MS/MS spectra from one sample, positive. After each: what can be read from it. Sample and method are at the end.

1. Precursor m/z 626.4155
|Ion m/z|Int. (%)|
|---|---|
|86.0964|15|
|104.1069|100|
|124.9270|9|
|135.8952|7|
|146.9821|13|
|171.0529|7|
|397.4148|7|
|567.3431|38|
Ion formula probably C32H62NNaO7P+. Likely class: Glycerophospholipids. (p = 0.67). It comes off at 464 s.
Peaks:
567.3431 = C29H53NaO7P+ loss of C3H9N
146.9821 = C2H5NaO4P+
104.1069 = C5H14NO+
86.0964 = C5H12N+

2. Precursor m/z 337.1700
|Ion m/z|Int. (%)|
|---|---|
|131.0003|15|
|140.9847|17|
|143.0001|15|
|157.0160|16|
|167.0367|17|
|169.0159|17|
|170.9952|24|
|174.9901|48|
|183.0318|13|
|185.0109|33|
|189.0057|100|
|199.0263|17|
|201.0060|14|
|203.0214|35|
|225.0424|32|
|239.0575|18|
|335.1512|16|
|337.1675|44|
Reads as nickel adduct ion (NiC15H35O2S+). (p = 0.66). It comes off at 465 s.

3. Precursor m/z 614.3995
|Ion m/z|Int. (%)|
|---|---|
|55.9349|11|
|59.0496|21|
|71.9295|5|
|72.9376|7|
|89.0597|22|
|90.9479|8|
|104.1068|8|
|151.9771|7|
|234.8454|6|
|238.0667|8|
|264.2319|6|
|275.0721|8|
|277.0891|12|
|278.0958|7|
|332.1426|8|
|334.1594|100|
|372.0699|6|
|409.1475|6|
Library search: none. No confident formula. Low-mass fragments fit 104.1068 C5H14NO+, 89.0597 C4H9O2+, 59.0496 C3H7O+. Commonly read as 89.0597 (polyethylene glycol unit), though other structures fit. It comes off at 466 s.

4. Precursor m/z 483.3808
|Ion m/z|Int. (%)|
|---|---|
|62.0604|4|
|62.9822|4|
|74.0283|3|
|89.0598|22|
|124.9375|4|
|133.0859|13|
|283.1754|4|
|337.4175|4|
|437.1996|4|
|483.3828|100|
Ion formula probably C30H52NaO3+. A better scan would help confirm this. (p = 0.70). It comes off at 467 s.

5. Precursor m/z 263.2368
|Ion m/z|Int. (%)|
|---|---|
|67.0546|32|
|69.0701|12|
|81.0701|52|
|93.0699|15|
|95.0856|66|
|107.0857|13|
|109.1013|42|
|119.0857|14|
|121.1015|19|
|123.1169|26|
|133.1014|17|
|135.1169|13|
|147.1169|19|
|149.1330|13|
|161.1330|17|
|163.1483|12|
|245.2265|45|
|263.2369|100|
Composition C18H31O+; not identified further. Likely class: Fatty Acyls. (p = 1.00). It comes off at 467 s.
Peaks:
263.2369 = C18H31O+ (precursor)
245.2265 = C18H29+ loss of H2O
163.1483 = C12H19+
161.1330 = C12H17+
149.1330 = C11H17+
147.1169 = C11H15+
135.1169 = C10H15+
133.1014 = C10H13+
123.1169 = C9H15+
121.1015 = C9H13+
119.0857 = C9H11+
109.1013 = C8H13+
107.0857 = C8H11+
95.0856 = C7H11+
93.0699 = C7H9+
81.0701 = C6H9+
69.0701 = C5H9+
67.0546 = C5H7+

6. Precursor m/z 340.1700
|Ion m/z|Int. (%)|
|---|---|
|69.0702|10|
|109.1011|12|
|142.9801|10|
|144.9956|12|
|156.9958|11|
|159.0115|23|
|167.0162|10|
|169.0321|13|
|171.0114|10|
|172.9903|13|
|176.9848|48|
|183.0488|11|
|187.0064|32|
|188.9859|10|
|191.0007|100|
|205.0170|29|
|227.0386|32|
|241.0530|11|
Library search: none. No confident formula. Low-mass fragments fit 109.1011 C8H13+, 69.0702 C5H9+. It comes off at 467 s.

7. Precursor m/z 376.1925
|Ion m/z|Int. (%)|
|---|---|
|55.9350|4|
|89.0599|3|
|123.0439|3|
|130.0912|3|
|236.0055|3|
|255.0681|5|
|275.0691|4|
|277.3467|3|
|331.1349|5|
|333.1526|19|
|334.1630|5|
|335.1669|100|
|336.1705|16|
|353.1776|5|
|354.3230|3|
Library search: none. Ranked ion formulas (unconfirmed): C21H30NO3S+, score 0.10. It comes off at 467 s.

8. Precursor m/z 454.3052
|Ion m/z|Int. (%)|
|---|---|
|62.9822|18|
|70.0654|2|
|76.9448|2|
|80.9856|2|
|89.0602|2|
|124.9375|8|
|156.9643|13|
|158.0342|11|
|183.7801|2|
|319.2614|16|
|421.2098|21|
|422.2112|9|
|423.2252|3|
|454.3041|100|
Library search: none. No confident formula. Low-mass fragments fit 89.0602 C4H9O2+, 70.0654 C4H8N+. It comes off at 468 s.

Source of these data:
Sample origin: Mus musculus
Mass spectrometer: Q Exactive
Extract: methanol-water (1:1)
Method: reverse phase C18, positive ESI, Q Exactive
Data set: ABX 3D Mouse Plates 1-16
Keywords: 3DMouse
